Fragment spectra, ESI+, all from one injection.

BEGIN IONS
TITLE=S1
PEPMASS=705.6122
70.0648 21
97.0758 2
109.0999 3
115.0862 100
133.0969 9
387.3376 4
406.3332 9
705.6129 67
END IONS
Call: C43H81N2O5+; most likely C43H80N2O5 as [M+H]+. No structure assigned. Confidence 0.99. Retention time: 883 s.
Peak assignments: 705.6129: precursor | 406.3332: C25H44NO3+ | 133.0969: C5H13N2O2+ | 115.0862: C5H11N2O+ | 70.0648: C4H8N+
Structure candidates for C43H80N2O5 [M+H]+, most likely first: CCCCCCCCC=CCCCCCCCC(=O)OC(C=CCCCCCCCC)CCCCCCCCC(=O)NC(CCCN)C(=O)O 17% | CCCCCCCCC=CCCCCCCCC(=O)OC(CCCCCCCC=CCCCCCCCC)CC(=O)NC(CCCN)C(=O)O (in silico) 8% | CCCCCCC=CCC=CCCCCCCCCCC(=O)OC(CCCCCCCC)CCCCCCCC(=O)NC(CCCN)C(=O)O 4% | other 71%

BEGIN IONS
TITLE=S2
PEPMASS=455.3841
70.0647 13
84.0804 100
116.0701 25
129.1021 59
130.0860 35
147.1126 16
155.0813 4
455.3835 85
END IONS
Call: Tentative composition C26H51N2O4+. Confidence 0.74. Retention time: 876 s.
Peak assignments: 455.3835: precursor | 155.0813: C7H11N2O2+ | 147.1126: C6H15N2O2+ | 130.0860: C6H12NO2+ | 129.1021: C6H13N2O+ | 116.0701: C5H10NO2+ | 84.0804: C5H10N+ | 70.0647: C4H8N+

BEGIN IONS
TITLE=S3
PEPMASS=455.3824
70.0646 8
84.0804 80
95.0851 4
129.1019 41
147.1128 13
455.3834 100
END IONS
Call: C26H51N2O4+; most likely C26H50N2O4 as [M+H]+. No structure assigned. Confidence 0.86. Retention time: 860 s.
Peak assignments: 455.3834: precursor | 147.1128: C6H15N2O2+ | 129.1019: C6H13N2O+ | 95.0851: C7H11+ | 84.0804: C5H10N+ | 70.0646: C4H8N+
Structure candidates for C26H50N2O4 [M+H]+, most likely first: 6-amino-2-[di(decanoyl)amino]hexanoic acid, CCCCCCCCCC(=O)N(C(=O)CCCCCCCCC)C(CCCCN)C(=O)O 8% | 6-amino-2-[[(Z)-11-nonoxyundec-8-enoyl]amino]hexanoic acid, CCCCCCCCCOCCC=CCCCCCCC(=O)NC(CCCCN)C(=O)O 7% | CCCCCCCCCC(=O)CCCCCCCCCC(=O)NC(CCCCN)C(=O)O (in silico) 3% | other 82%

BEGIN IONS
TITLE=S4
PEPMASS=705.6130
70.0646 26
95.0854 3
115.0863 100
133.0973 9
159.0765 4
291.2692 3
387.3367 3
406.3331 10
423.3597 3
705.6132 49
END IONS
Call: C43H81N2O5+; most likely C43H80N2O5 as [M+H]+. No structure assigned. Confidence 0.99. Retention time: 898 s.
Peak assignments: 705.6132: precursor | 406.3331: C25H44NO3+ | 159.0765: C6H11N2O3+ | 133.0973: C5H13N2O2+ | 115.0863: C5H11N2O+ | 70.0646: C4H8N+
Structure candidates for C43H80N2O5 [M+H]+, most likely first: CCCCCCCCC=CCCCCCCCC(=O)OC(C=CCCCCCCCC)CCCCCCCCC(=O)NC(CCCN)C(=O)O 17% | CCCCCCCCC=CCCCCCCCC(=O)OC(CCCCCCCC=CCCCCCCCC)CC(=O)NC(CCCN)C(=O)O (in silico) 8% | CCCCCCC=CCC=CCCCCCCCCCC(=O)OC(CCCCCCCC)CCCCCCCC(=O)NC(CCCN)C(=O)O 4% | other 71%

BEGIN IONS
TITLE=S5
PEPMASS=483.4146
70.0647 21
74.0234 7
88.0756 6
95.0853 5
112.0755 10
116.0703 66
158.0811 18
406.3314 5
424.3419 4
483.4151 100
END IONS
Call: Tentative composition C28H55N2O4+. A better scan would help confirm this. Confidence 0.69. Retention time: 866 s.
Peak assignments: 483.4151: precursor | 424.3419: C25H46NO4+ (loss of C3H9N) | 406.3314: C25H44NO3+ (loss of C3H11NO) | 158.0811: C7H12NO3+ | 116.0703: C5H10NO2+ | 112.0755: C6H10NO+ | 95.0853: C7H11+ | 88.0756: C4H10NO+ | 74.0234: C2H4NO2+ | 70.0647: C4H8N+

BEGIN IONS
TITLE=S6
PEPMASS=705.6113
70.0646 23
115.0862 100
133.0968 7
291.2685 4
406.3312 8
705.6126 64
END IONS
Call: C43H81N2O5+; most likely C43H80N2O5 as [M+H]+. No structure assigned. Confidence 0.99. Retention time: 869 s.
Peak assignments: 705.6126: precursor | 406.3312: C25H44NO3+ | 133.0968: C5H13N2O2+ | 115.0862: C5H11N2O+ | 70.0646: C4H8N+
Structure candidates for C43H80N2O5 [M+H]+, most likely first: CCCCCCCCC=CCCCCCCCC(=O)OC(C=CCCCCCCCC)CCCCCCCCC(=O)NC(CCCN)C(=O)O 17% | CCCCCCCCC=CCCCCCCCC(=O)OC(CCCCCCCC=CCCCCCCCC)CC(=O)NC(CCCN)C(=O)O (in silico) 8% | CCCCCCC=CCC=CCCCCCCCCCC(=O)OC(CCCCCCCC)CCCCCCCC(=O)NC(CCCN)C(=O)O 4% | other 71%

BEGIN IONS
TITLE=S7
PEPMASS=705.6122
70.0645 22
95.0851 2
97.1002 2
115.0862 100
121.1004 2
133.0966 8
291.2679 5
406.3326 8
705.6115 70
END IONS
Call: C43H81N2O5+; most likely C43H80N2O5 as [M+H]+. No structure assigned. Confidence 0.99. Retention time: 870 s.
Peak assignments: 705.6115: precursor | 406.3326: C25H44NO3+ | 291.2679: C20H35O+ | 133.0966: C5H13N2O2+ | 115.0862: C5H11N2O+ | 70.0645: C4H8N+
Structure candidates for C43H80N2O5 [M+H]+, most likely first: CCCCCCCCC=CCCCCCCCC(=O)OC(C=CCCCCCCCC)CCCCCCCCC(=O)NC(CCCN)C(=O)O 17% | CCCCCCCCC=CCCCCCCCC(=O)OC(CCCCCCCC=CCCCCCCCC)CC(=O)NC(CCCN)C(=O)O (in silico) 8% | CCCCCCC=CCC=CCCCCCCCCCC(=O)OC(CCCCCCCC)CCCCCCCC(=O)NC(CCCN)C(=O)O 4% | other 71%

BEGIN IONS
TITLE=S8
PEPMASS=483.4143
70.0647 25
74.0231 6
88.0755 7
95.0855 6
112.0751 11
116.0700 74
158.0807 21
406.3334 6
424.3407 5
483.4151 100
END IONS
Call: Tentative composition C28H55N2O4+. Confidence 0.70. Retention time: 867 s.
Peak assignments: 483.4151: precursor | 424.3407: C25H46NO4+ (loss of C3H9N) | 406.3334: C25H44NO3+ (loss of C3H11NO) | 158.0807: C7H12NO3+ | 116.0700: C5H10NO2+ | 112.0751: C6H10NO+ | 95.0855: C7H11+ | 88.0755: C4H10NO+ | 74.0231: C2H4NO2+ | 70.0647: C4H8N+

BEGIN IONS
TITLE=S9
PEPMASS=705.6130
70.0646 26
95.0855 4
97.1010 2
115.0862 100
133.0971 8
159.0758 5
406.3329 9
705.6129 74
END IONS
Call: C43H81N2O5+; most likely C43H80N2O5 as [M+H]+. No structure assigned. Confidence 0.99. Retention time: 868 s.
Peak assignments: 705.6129: precursor | 406.3329: C25H44NO3+ | 159.0758: C6H11N2O3+ | 133.0971: C5H13N2O2+ | 115.0862: C5H11N2O+ | 70.0646: C4H8N+
Structure candidates for C43H80N2O5 [M+H]+, most likely first: CCCCCCCCC=CCCCCCCCC(=O)OC(C=CCCCCCCCC)CCCCCCCCC(=O)NC(CCCN)C(=O)O 17% | CCCCCCCCC=CCCCCCCCC(=O)OC(CCCCCCCC=CCCCCCCCC)CC(=O)NC(CCCN)C(=O)O (in silico) 8% | CCCCCCC=CCC=CCCCCCCCCCC(=O)OC(CCCCCCCC)CCCCCCCC(=O)NC(CCCN)C(=O)O 4% | other 71%

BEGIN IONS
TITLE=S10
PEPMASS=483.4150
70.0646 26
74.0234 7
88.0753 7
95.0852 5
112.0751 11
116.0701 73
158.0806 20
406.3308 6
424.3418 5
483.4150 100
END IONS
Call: Tentative composition C28H55N2O4+. A better scan would help confirm this. Confidence 0.69. Retention time: 865 s.
Peak assignments: 483.4150: precursor | 424.3418: C25H46NO4+ (loss of C3H9N) | 406.3308: C25H44NO3+ (loss of C3H11NO) | 158.0806: C7H12NO3+ | 116.0701: C5H10NO2+ | 112.0751: C6H10NO+ | 95.0852: C7H11+ | 88.0753: C4H10NO+ | 74.0234: C2H4NO2+ | 70.0646: C4H8N+

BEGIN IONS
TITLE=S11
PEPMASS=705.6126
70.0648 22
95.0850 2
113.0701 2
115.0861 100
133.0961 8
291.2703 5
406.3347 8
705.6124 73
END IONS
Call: C43H81N2O5+; most likely C43H80N2O5 as [M+H]+. No structure assigned. Confidence 0.99. Retention time: 855 s.
Peak assignments: 705.6124: precursor | 133.0961: C5H13N2O2+ | 115.0861: C5H11N2O+ | 70.0648: C4H8N+
Structure candidates for C43H80N2O5 [M+H]+, most likely first: CCCCCCCCC=CCCCCCCCC(=O)OC(C=CCCCCCCCC)CCCCCCCCC(=O)NC(CCCN)C(=O)O 17% | CCCCCCCCC=CCCCCCCCC(=O)OC(CCCCCCCC=CCCCCCCCC)CC(=O)NC(CCCN)C(=O)O (in silico) 8% | CCCCCCC=CCC=CCCCCCCCCCC(=O)OC(CCCCCCCC)CCCCCCCC(=O)NC(CCCN)C(=O)O 4% | other 71%

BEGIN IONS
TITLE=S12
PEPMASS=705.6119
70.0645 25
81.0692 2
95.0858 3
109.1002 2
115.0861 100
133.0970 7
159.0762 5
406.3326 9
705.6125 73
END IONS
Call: C43H81N2O5+; most likely C43H80N2O5 as [M+H]+. No structure assigned. Confidence 0.99. Retention time: 881 s.
Peak assignments: 705.6125: precursor | 406.3326: C25H44NO3+ | 159.0762: C6H11N2O3+ | 133.0970: C5H13N2O2+ | 115.0861: C5H11N2O+ | 70.0645: C4H8N+
Structure candidates for C43H80N2O5 [M+H]+, most likely first: CCCCCCCCC=CCCCCCCCC(=O)OC(C=CCCCCCCCC)CCCCCCCCC(=O)NC(CCCN)C(=O)O 17% | CCCCCCCCC=CCCCCCCCC(=O)OC(CCCCCCCC=CCCCCCCCC)CC(=O)NC(CCCN)C(=O)O (in silico) 8% | CCCCCCC=CCC=CCCCCCCCCCC(=O)OC(CCCCCCCC)CCCCCCCC(=O)NC(CCCN)C(=O)O 4% | other 71%

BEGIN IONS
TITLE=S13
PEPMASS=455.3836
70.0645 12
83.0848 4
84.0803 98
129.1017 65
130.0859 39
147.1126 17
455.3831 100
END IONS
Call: C26H51N2O4+; most likely C26H50N2O4 as [M+H]+. No structure assigned. Confidence 0.86. Retention time: 874 s.
Peak assignments: 455.3831: precursor | 147.1126: C6H15N2O2+ | 130.0859: C6H12NO2+ | 129.1017: C6H13N2O+ | 84.0803: C5H10N+ | 70.0645: C4H8N+
Structure candidates for C26H50N2O4 [M+H]+, most likely first: 6-amino-2-[di(decanoyl)amino]hexanoic acid, CCCCCCCCCC(=O)N(C(=O)CCCCCCCCC)C(CCCCN)C(=O)O 8% | 6-amino-2-[[(Z)-11-nonoxyundec-8-enoyl]amino]hexanoic acid, CCCCCCCCCOCCC=CCCCCCCC(=O)NC(CCCCN)C(=O)O 7% | CCCCCCCCCC(=O)CCCCCCCCCC(=O)NC(CCCCN)C(=O)O (in silico) 3% | other 82%

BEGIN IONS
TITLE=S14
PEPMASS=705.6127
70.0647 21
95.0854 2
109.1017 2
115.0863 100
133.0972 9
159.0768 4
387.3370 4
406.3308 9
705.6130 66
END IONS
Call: C43H81N2O5+; most likely C43H80N2O5 as [M+H]+. No structure assigned. Confidence 0.99. Retention time: 884 s.
Peak assignments: 705.6130: precursor | 406.3308: C25H44NO3+ | 159.0768: C6H11N2O3+ | 133.0972: C5H13N2O2+ | 115.0863: C5H11N2O+ | 70.0647: C4H8N+
Structure candidates for C43H80N2O5 [M+H]+, most likely first: CCCCCCCCC=CCCCCCCCC(=O)OC(C=CCCCCCCCC)CCCCCCCCC(=O)NC(CCCN)C(=O)O 17% | CCCCCCCCC=CCCCCCCCC(=O)OC(CCCCCCCC=CCCCCCCCC)CC(=O)NC(CCCN)C(=O)O (in silico) 8% | CCCCCCC=CCC=CCCCCCCCCCC(=O)OC(CCCCCCCC)CCCCCCCC(=O)NC(CCCN)C(=O)O 4% | other 71%

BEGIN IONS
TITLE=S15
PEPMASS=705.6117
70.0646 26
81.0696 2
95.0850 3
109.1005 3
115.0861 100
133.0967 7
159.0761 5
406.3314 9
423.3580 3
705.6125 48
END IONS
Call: C43H81N2O5+; most likely C43H80N2O5 as [M+H]+. No structure assigned. Confidence 0.99. Retention time: 896 s.
Peak assignments: 705.6125: precursor | 406.3314: C25H44NO3+ | 159.0761: C6H11N2O3+ | 133.0967: C5H13N2O2+ | 115.0861: C5H11N2O+ | 70.0646: C4H8N+
Structure candidates for C43H80N2O5 [M+H]+, most likely first: CCCCCCCCC=CCCCCCCCC(=O)OC(C=CCCCCCCCC)CCCCCCCCC(=O)NC(CCCN)C(=O)O 17% | CCCCCCCCC=CCCCCCCCC(=O)OC(CCCCCCCC=CCCCCCCCC)CC(=O)NC(CCCN)C(=O)O (in silico) 8% | CCCCCCC=CCC=CCCCCCCCCCC(=O)OC(CCCCCCCC)CCCCCCCC(=O)NC(CCCN)C(=O)O 4% | other 71%

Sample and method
Species: Ruegeria
MS platform: impact II
Strain: Ofav3-42
Medium: agar
Extract: Wet
Study: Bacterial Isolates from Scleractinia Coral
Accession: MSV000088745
